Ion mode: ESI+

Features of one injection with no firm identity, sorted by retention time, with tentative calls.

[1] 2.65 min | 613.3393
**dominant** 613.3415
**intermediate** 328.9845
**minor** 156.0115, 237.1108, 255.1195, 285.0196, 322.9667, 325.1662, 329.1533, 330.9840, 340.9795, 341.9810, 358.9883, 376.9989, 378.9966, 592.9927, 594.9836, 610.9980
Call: The ion is C26H54NaO14+. This ion alone may not settle the call.

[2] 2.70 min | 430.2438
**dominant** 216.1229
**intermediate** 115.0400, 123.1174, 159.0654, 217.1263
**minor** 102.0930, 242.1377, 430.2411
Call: [M+H]+ of C21H35NO8, probably COC(=O)CCC(=O)OCCN1C(C)(C)CC(OC(=O)CCC(=O)OC)CC1(C)C. Estimated probability 0.78.
Structure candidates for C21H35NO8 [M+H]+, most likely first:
- COC(=O)CCC(=O)OCCN1C(C)(C)CC(OC(=O)CCC(=O)OC)CC1(C)C, p=0.78
- other, p=0.22
Fragment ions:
- 115.0400 C5H7O3+ (piece *C(=O)CCC(=O)OC)
- 123.1174 C9H15+
- 159.0654 C7H11O4+ (piece *CCOC(=O)CCC(=O)OC)
- 216.1229 C10H18NO4+
- 430.2411 C21H36NO8+ (precursor)

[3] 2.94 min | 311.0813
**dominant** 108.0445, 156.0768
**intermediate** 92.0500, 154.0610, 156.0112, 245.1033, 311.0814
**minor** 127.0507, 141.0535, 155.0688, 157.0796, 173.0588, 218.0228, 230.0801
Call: [M+H]+ of C12H14N4O4S, probably Sulfadimethoxine, COc1cc(NS(=O)(=O)c2ccc(N)cc2)nc(OC)n1. Likely class: Benzene and substituted derivatives. Estimated probability 0.79.
Structure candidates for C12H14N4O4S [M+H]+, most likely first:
- Sulfadimethoxine, COc1cc(NS(=O)(=O)c2ccc(N)cc2)nc(OC)n1, p=0.79
- sulphamoprine, COc1cc(OC)nc(NS(=O)(=O)c2ccc(N)cc2)n1, p=0.09
- Sulfadoxine, COc1ncnc(NS(=O)(=O)c2ccc(N)cc2)c1OC, p=0.05
- other, p=0.07
Fragment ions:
- 92.0500 C6H6N+ (piece *c1ccc(N)cc1)
- 108.0445 C6H6NO+
- 127.0507 C5H7N2O2+
- 154.0610 C6H8N3O2+ (piece *Nc1cc(OC)nc(OC)n1)
- 156.0112 C6H6NO2S+ (piece *S(=O)(=O)c1ccc(N)cc1)
- 156.0768 C6H10N3O2+ (piece *Nc1cc(OC)nc(OC)n1)
- 218.0228 C6H8N3O4S+ (piece *S(=O)(=O)Nc1cc(OC)nc(OC)n1)
- 245.1033 C12H13N4O2+
- 311.0814 C12H15N4O4S+ (precursor)

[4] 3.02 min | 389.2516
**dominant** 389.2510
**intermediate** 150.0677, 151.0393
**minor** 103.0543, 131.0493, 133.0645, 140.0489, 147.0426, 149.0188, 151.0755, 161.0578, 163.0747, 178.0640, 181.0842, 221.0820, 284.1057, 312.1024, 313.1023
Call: Low-mass fragments fit 133.0645 C9H9O+, 103.0543 C8H7+. Candidate ion formulas, none certain: C18H38NaO7+ 0.09.

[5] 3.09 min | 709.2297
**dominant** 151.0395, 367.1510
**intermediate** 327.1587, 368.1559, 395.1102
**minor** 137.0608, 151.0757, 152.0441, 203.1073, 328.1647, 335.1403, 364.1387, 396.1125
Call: Tentative composition C40H37O12+. The call may need more than this one scan.

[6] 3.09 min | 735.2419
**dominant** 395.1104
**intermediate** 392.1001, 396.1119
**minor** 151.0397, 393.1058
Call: Tentative composition C40H40NaO12+. A better scan would help confirm this. Estimated probability 0.74.
Structure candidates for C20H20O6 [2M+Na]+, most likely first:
- Conidendrin, COc1cc(C2c3cc(O)c(OC)cc3CC3C(=O)OCC32)ccc1O, p=0.16
- other, p=0.84
Fragment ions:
- 151.0397 C8H7O3+
- 395.1104 C20H20NaO7+

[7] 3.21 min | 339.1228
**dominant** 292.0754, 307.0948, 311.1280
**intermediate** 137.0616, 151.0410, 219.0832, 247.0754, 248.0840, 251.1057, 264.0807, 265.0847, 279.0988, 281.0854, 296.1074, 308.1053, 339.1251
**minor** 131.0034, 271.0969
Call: The ion is C20H19O5+. A better scan would help confirm this.

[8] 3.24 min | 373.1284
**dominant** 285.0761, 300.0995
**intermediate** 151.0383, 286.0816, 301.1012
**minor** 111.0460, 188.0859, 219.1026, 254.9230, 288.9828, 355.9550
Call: Tentative composition C20H21O7+. This ion alone may not settle the call. Estimated probability 0.72.
Fragment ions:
- 151.0383 C8H7O3+
- 219.1026 C13H15O3+
- 285.0761 C16H13O5+
- 300.0995 C17H16O5+•

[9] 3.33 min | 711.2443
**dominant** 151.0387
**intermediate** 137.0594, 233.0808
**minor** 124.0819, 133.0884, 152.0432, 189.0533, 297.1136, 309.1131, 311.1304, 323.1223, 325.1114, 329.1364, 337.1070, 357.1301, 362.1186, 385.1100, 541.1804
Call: Tentative composition C40H39O12+. Estimated probability 0.82.
Fragment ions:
- 137.0594 C8H9O2+
- 151.0387 C8H7O3+
- 233.0808 C13H13O4+
- 297.1136 C18H17O4+
- 309.1131 C19H17O4+
- 337.1070 C20H17O5+

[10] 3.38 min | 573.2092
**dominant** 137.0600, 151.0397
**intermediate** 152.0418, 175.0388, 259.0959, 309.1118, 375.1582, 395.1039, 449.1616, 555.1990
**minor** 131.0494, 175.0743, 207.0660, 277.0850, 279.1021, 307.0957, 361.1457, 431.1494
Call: Neutral losses: H2O to 555.1990. Low-mass fragments fit 137.0600 C8H9O2+.

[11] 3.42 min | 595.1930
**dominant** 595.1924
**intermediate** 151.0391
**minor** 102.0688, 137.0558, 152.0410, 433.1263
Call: Tentative composition C33H32NaO9+. This ion alone may not settle the call. Estimated probability 0.73.
Fragment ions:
- 151.0391 C8H7O3+
- 433.1263 C23H22NaO7+
- 595.1924 C33H32NaO9+ (precursor)

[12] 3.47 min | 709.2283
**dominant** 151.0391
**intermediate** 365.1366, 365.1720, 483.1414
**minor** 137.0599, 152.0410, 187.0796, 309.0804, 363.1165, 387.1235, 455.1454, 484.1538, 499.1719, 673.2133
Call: C40H37O12+; most likely C40H36O12 as [M+H]+. No structure assigned. Estimated probability 0.80.
Fragment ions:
- 137.0599 C8H9O2+
- 151.0391 C8H7O3+
- 363.1165 C29H15+
- 387.1235 C24H19O5+

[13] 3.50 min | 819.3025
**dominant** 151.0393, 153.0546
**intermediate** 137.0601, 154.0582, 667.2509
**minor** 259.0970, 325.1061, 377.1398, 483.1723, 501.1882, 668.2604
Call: Low-mass fragments fit 153.0546 C8H9O3+, 137.0601 C8H9O2+.

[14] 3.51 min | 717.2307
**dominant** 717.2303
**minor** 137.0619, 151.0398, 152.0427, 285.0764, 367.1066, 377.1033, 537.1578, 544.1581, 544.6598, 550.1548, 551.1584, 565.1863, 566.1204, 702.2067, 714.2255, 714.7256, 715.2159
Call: The ion is C40H38NaO11+. This ion alone may not settle the call.

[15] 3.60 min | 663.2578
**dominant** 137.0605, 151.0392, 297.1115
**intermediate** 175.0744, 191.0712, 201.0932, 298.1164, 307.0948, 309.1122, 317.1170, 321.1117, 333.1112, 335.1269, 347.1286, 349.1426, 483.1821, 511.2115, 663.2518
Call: Tentative composition C40H39O9+. Estimated probability 0.59.
Fragment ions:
- 137.0605 C8H9O2+
- 151.0392 C8H7O3+
- 191.0712 C11H11O3+
- 297.1115 C18H17O4+
- 309.1122 C19H17O4+
- 317.1170 C21H17O3+
- 321.1117 C20H17O4+
- 347.1286 C22H19O4+
- 349.1426 C22H21O4+
- 483.1821 C30H27O6+
- 511.2115 C32H31O6+
- 663.2518 C40H39O9+ (precursor)
